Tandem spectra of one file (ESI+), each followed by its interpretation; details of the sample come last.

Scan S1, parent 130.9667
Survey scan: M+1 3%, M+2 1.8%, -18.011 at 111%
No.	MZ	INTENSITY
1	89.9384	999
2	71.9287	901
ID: Reads as inorganic or metal-containing ion. A better scan would help confirm this. Retention time: 864 s. Collision energy 15.

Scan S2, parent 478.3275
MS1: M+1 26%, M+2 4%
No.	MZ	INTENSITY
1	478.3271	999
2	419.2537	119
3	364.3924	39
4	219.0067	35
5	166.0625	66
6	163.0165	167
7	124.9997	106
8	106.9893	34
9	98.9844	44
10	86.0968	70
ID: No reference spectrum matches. No formula scored well. Retention time: 811 s. Collision energy 15.

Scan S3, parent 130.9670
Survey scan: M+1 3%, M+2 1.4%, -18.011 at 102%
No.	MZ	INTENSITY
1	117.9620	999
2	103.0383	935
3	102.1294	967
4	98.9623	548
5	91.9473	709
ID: Reads as inorganic or metal-containing ion. A better scan would help confirm this. Retention time: 857 s. Collision energy 15.

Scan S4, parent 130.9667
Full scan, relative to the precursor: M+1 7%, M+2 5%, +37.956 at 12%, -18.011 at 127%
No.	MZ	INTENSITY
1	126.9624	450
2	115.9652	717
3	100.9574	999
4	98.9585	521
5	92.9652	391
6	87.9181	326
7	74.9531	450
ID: Reads as inorganic or metal-containing ion. A better scan would help confirm this. Retention time: 832 s. Collision energy 15.

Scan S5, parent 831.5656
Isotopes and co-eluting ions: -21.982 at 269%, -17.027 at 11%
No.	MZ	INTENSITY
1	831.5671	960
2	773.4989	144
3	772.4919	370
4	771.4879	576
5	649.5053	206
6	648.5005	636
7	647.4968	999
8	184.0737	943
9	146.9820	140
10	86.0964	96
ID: Composition C46H82NNaO8P+; not identified further. The selected precursor is its M+1 isotope peak. Retention time: 804 s. Collision energy 15.

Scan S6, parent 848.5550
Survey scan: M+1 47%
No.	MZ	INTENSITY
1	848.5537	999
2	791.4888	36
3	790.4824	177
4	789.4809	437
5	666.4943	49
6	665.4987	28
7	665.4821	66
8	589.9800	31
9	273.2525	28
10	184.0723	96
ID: Composition C46H84KNO8P+; not identified further. Another ion of the same compound would help confirm this. Retention time: 725 s. Collision energy 15.

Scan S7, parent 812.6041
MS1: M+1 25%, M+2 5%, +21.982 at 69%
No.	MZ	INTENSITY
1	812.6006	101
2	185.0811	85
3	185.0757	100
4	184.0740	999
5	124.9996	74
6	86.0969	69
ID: Likely the lipid PC 38:4 (C46H84NO8P, [M+H]+). The selected precursor is its M+2 isotope peak. Retention time: 726 s. Collision energy 15.

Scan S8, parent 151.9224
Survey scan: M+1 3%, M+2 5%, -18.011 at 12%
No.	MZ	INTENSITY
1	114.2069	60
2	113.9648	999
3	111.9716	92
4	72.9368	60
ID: Reads as inorganic or metal-containing ion. A better scan would help confirm this. Retention time: 877 s. Collision energy 15.

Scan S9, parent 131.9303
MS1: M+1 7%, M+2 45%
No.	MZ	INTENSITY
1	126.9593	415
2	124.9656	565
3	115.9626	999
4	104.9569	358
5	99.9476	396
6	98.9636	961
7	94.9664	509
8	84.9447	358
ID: Reads as inorganic or metal-containing ion. A better scan would help confirm this. Retention time: 829 s. Collision energy 15.

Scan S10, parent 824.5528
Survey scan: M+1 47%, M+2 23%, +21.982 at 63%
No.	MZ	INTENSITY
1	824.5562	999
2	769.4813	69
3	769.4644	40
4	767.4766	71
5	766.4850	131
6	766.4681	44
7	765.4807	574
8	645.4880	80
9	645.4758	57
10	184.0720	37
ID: Best ion formula, uncertain: C44H84KNO8P+. Another ion of the same compound would help confirm this. Retention time: 800 s. Collision energy 15.

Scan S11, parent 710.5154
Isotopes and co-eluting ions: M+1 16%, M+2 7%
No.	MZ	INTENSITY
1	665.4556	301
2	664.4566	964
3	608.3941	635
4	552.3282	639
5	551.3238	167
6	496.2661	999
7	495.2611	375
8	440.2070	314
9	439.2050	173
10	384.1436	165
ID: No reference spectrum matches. Formula candidates: C40H72NO9+ 0.22. Retention time: 706 s. Collision energy 15.

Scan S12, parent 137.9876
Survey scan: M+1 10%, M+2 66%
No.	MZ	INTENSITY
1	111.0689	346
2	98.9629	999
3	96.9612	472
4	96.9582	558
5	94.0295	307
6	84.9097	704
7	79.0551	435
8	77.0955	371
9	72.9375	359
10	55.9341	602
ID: Reads as inorganic or metal-containing ion. A better scan would help confirm this. Retention time: 826 s. Collision energy 15.

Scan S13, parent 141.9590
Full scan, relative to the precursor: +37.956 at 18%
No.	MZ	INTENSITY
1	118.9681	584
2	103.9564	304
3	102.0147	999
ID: Reads as inorganic or metal-containing ion. A better scan would help confirm this. Retention time: 836 s. Collision energy 15.

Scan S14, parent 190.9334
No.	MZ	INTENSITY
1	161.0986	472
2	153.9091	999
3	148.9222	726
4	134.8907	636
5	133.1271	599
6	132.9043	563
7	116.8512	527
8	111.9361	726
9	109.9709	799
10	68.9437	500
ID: Reads as inorganic or metal-containing ion. A better scan would help confirm this. Retention time: 835 s. Collision energy 15.

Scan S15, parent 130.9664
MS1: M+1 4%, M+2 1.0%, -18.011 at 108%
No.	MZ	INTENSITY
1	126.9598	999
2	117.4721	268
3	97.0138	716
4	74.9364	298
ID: Reads as inorganic or metal-containing ion. A better scan would help confirm this. Retention time: 841 s. Collision energy 15.

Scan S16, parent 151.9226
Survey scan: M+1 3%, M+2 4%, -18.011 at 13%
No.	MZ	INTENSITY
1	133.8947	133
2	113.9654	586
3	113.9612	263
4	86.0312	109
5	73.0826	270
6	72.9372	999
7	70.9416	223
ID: Reads as inorganic or metal-containing ion. Retention time: 861 s. Collision energy 15.

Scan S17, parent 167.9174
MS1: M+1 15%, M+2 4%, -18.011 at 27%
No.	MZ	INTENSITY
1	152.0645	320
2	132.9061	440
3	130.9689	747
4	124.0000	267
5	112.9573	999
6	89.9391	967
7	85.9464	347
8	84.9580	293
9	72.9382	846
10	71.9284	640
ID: Reads as inorganic or metal-containing ion. Retention time: 853 s. Collision energy 15.

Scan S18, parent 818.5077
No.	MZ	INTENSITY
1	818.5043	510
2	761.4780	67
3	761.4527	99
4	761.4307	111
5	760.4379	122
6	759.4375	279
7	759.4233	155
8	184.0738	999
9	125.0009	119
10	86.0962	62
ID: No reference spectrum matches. No formula scored well. The spectrum may be mixed. Retention time: 735 s. Collision energy 15.

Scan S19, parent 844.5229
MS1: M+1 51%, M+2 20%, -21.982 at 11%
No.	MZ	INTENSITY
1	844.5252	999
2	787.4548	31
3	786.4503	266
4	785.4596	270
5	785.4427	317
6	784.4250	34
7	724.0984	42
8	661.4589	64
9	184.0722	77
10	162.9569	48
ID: Composition C46H80KNO8P+; not identified further. Another ion of the same compound would help confirm this. Retention time: 743 s. Collision energy 15.

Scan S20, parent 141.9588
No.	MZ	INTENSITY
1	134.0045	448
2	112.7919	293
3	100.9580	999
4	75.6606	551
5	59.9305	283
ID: Reads as inorganic or metal-containing ion. A better scan would help confirm this. Retention time: 826 s. Collision energy 15.

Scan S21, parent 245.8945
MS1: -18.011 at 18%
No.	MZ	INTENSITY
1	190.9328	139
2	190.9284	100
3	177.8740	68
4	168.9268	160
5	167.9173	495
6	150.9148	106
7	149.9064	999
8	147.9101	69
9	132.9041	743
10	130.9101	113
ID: Reads as inorganic or metal-containing ion. Retention time: 858 s. Collision energy 15.

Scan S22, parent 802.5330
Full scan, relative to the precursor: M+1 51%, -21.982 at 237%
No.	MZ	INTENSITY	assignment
1	802.5338	999	C44H78NNaO8P+ (precursor)
2	745.4698	134	C40H69NNaO8P+•
3	744.4695	107	C41H70NaO8P+•
4	744.4557	107	C40H68NNaO8P+ (C4H10 lost)
5	743.4599	453
6	622.4820	83
7	621.4815	170
8	620.4706	332
9	619.4670	801
10	184.0731	389
ID: Composition C44H78NNaO8P+; not identified further. Retention time: 757 s. Collision energy 15.

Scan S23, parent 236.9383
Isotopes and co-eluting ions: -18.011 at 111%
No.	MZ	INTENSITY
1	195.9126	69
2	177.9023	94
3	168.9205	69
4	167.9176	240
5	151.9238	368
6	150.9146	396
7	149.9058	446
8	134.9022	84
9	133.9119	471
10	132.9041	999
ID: Reads as inorganic or metal-containing ion. Retention time: 881 s. Collision energy 15.

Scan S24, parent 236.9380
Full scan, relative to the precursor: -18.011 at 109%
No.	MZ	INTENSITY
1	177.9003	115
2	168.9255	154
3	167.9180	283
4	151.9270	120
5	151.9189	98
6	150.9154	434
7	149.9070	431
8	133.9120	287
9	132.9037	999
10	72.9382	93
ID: Reads as inorganic or metal-containing ion. Retention time: 844 s. Collision energy 15.

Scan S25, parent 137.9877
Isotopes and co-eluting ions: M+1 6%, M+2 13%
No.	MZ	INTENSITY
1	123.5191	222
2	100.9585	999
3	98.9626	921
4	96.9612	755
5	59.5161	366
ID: Reads as inorganic or metal-containing ion. A better scan would help confirm this. Retention time: 859 s. Collision energy 15.

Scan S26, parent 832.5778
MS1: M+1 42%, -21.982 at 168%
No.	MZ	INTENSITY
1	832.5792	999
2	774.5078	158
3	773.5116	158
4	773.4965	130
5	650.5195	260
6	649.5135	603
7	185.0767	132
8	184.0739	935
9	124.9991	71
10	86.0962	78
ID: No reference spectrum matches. No formula scored well. Neutral losses: C3H9N to 773.5116. Retention time: 716 s. Collision energy 15.

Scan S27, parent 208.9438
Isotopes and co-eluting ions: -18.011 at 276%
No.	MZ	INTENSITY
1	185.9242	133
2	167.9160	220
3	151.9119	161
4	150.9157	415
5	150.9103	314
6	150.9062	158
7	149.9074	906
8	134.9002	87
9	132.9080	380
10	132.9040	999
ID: Reads as inorganic or metal-containing ion. Retention time: 872 s. Collision energy 15.

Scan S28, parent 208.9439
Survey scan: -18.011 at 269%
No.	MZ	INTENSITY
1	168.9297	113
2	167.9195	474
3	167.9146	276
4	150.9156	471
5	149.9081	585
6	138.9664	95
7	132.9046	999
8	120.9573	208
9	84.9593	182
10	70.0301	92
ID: Reads as inorganic or metal-containing ion. Retention time: 831 s. Collision energy 15.

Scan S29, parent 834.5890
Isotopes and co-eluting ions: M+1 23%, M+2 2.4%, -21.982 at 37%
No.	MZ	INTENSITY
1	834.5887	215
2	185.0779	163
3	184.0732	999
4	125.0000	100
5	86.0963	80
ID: Lipid PC 40:7 (C48H82NO8P, [M+H]+); chains and positions are not fixed. The selected precursor is its M+2 isotope peak. Retention time: 767 s. Collision energy 15.

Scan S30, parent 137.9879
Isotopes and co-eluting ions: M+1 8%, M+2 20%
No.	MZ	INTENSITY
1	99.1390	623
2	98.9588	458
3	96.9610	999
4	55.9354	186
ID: Reads as inorganic or metal-containing ion. Retention time: 868 s. Collision energy 15.

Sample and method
Instrument: Waters SYNAPT G2-S
